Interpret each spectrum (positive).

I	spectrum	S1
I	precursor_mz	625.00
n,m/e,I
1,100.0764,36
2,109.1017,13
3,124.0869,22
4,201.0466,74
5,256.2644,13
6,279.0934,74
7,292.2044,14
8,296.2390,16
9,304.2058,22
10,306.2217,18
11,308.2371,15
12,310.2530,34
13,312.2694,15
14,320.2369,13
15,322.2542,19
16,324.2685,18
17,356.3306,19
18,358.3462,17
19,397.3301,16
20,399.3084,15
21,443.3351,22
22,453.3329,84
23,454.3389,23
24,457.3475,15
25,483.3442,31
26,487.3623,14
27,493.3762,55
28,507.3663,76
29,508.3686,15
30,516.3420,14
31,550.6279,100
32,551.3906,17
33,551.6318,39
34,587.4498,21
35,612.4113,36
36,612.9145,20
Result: Likely siloxane background ion. A better scan would help confirm this. It comes off at 12.5 min.

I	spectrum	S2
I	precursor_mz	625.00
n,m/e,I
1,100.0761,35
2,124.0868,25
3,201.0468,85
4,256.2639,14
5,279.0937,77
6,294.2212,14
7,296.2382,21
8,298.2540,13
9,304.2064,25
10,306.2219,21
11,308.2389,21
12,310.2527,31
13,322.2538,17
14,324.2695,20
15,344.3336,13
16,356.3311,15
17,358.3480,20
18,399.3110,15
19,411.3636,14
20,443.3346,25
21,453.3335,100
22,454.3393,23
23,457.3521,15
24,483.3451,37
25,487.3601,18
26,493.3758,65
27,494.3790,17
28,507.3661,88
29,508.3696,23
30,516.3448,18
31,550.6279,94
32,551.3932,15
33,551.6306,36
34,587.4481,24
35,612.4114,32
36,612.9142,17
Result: Likely siloxane background ion. A better scan would help confirm this. It comes off at 12.5 min.

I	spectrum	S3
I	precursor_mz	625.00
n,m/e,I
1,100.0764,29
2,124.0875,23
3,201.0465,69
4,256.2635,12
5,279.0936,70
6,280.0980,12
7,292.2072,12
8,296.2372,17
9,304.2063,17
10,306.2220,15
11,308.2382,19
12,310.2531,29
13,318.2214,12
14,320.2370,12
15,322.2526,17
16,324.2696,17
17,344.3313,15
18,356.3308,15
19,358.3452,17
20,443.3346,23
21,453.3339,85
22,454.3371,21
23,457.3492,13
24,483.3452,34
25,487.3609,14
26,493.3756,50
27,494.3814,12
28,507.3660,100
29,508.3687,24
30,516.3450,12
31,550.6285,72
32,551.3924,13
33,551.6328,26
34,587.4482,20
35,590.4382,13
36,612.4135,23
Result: Likely siloxane background ion. A better scan would help confirm this. It comes off at 12.5 min.

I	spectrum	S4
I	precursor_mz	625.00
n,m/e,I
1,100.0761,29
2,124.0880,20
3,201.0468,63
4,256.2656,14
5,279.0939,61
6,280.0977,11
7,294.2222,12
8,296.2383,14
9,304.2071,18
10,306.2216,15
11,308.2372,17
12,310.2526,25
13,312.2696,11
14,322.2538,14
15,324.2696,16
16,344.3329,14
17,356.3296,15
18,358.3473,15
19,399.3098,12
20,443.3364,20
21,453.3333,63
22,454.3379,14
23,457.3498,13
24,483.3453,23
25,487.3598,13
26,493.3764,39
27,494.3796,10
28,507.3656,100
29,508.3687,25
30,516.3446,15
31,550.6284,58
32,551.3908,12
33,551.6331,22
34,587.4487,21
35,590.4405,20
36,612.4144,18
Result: Likely siloxane background ion. A better scan would help confirm this. It comes off at 12.5 min.

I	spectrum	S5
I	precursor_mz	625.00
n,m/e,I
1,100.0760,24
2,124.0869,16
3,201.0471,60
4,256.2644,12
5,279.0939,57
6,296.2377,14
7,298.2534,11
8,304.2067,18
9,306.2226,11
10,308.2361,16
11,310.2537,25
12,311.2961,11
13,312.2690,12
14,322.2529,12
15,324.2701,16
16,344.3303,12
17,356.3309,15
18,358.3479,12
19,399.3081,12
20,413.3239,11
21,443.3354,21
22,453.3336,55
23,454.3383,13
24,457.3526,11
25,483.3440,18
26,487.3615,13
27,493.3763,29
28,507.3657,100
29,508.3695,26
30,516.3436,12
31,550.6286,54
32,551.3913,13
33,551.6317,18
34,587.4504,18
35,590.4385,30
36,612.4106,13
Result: Likely siloxane background ion. A better scan would help confirm this. It comes off at 12.5 min.

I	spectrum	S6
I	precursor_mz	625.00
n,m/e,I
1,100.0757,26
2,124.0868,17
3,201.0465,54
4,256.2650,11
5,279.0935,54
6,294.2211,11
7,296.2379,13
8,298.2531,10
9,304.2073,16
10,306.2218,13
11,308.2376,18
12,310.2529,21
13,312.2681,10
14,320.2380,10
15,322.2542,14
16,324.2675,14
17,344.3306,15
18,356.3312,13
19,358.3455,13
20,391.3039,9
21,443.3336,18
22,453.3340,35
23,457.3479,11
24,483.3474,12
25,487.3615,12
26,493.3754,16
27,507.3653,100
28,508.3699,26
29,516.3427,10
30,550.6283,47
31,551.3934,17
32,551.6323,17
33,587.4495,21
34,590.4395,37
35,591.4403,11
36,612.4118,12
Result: Likely siloxane background ion. A better scan would help confirm this. It comes off at 12.5 min.

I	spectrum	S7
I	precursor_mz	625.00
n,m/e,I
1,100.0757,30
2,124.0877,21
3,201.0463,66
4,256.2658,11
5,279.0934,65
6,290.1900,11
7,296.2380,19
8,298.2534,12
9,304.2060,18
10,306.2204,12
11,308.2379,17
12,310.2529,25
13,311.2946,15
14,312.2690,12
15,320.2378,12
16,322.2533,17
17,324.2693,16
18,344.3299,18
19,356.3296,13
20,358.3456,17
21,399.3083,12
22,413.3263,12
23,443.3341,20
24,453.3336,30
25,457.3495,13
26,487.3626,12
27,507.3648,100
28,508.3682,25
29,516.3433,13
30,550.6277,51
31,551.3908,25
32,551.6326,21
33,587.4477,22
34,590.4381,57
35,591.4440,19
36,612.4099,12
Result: Likely siloxane background ion. A better scan would help confirm this. It comes off at 12.5 min.

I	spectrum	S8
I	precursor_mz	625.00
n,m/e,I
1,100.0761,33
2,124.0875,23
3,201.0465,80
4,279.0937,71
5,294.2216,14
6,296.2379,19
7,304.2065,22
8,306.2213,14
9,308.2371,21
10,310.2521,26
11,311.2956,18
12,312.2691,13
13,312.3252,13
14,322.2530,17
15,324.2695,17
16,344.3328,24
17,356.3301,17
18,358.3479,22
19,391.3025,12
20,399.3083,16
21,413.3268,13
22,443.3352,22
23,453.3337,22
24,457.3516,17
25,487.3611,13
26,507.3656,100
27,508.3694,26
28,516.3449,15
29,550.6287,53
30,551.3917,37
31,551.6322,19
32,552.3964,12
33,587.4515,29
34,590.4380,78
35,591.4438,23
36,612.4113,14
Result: Likely siloxane background ion. A better scan would help confirm this. It comes off at 12.5 min.

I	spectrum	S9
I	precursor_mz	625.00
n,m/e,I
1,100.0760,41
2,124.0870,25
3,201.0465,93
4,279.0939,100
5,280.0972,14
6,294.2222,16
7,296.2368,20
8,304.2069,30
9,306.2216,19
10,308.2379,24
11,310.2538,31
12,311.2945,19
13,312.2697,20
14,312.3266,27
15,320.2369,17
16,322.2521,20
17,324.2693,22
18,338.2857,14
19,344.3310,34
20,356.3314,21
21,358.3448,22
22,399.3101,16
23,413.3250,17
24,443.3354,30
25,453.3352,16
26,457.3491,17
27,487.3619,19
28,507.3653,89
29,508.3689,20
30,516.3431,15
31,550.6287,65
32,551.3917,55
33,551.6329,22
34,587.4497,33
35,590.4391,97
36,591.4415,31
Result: Likely siloxane background ion. A better scan would help confirm this. It comes off at 12.6 min.

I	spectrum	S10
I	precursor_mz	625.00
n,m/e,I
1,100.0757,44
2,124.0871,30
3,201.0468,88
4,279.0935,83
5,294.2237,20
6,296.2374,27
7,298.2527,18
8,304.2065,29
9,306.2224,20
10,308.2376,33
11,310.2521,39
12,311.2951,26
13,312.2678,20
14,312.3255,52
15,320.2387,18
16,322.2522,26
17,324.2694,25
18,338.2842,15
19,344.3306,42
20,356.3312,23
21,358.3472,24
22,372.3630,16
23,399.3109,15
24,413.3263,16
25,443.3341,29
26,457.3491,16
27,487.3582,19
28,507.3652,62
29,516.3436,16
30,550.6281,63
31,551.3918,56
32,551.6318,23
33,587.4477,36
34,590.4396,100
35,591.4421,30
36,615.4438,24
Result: Likely siloxane background ion. A better scan would help confirm this. It comes off at 12.6 min.

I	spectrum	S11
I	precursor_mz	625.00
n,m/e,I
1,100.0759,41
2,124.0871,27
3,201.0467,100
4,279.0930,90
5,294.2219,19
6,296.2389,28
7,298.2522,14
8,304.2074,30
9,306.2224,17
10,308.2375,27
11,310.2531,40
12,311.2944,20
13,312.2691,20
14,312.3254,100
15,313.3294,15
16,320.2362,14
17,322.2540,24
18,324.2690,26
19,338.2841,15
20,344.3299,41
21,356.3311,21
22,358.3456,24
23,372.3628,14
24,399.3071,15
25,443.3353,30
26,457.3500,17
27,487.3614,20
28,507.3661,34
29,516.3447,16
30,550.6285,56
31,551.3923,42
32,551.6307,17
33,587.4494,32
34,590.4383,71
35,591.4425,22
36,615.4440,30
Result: Likely siloxane background ion. A better scan would help confirm this. It comes off at 12.6 min.

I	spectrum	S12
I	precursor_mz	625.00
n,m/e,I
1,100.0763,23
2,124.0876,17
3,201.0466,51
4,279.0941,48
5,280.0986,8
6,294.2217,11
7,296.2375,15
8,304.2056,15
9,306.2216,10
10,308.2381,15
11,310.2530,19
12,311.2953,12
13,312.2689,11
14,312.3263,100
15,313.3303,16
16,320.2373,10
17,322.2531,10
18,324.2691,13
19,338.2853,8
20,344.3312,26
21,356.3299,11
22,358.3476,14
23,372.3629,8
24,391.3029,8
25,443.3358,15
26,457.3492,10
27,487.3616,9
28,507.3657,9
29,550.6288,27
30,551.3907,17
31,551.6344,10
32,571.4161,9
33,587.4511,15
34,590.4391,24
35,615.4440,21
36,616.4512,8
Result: Likely siloxane background ion. A better scan would help confirm this. It comes off at 12.6 min.

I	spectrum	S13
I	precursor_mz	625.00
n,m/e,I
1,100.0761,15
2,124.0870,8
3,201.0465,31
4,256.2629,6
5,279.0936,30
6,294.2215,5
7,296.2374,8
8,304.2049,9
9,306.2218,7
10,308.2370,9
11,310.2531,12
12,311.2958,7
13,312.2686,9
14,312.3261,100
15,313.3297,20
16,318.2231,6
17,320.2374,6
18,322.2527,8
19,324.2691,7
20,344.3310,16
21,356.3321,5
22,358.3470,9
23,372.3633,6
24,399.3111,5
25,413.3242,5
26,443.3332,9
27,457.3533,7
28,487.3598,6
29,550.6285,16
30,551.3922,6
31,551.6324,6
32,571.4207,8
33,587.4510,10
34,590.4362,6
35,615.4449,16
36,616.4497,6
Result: Likely siloxane background ion. A better scan would help confirm this. It comes off at 12.6 min.

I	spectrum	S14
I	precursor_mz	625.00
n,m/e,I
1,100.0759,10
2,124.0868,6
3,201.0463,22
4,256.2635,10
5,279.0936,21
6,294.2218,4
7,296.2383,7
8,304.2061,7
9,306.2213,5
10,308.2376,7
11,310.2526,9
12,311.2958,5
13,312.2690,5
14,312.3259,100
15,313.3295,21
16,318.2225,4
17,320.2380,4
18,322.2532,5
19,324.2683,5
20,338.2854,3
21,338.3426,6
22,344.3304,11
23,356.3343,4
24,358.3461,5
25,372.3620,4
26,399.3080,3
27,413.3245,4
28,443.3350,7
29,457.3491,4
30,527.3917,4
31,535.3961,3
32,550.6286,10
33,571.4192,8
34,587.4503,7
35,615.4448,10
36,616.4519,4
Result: Likely siloxane background ion. A better scan would help confirm this. It comes off at 12.6 min.

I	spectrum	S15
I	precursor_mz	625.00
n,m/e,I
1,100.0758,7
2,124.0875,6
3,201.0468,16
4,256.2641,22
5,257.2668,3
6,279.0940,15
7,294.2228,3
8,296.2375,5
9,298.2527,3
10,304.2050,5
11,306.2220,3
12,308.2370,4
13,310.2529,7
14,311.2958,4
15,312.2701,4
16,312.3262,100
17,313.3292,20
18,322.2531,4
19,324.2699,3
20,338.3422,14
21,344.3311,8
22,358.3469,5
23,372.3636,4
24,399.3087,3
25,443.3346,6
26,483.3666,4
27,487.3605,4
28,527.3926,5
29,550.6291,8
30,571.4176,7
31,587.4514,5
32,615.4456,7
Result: Likely siloxane background ion. A better scan would help confirm this. It comes off at 12.6 min.

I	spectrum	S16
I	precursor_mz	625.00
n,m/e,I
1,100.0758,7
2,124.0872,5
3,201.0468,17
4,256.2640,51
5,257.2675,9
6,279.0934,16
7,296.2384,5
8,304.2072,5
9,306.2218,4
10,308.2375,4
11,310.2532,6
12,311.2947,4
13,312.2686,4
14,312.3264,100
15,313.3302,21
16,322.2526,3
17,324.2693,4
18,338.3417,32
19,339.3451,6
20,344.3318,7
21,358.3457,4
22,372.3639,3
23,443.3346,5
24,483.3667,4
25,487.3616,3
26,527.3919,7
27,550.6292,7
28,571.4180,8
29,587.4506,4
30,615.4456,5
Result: Likely siloxane background ion. A better scan would help confirm this. It comes off at 12.6 min.

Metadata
Source given for the study: cover crops
Preparation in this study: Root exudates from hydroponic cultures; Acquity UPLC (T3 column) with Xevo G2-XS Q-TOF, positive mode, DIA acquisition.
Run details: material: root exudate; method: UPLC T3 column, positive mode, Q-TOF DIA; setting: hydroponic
Dataset: CoverCrop RootExudates LCMS/MS DIA
Keywords: cover crops, root exudates
Repository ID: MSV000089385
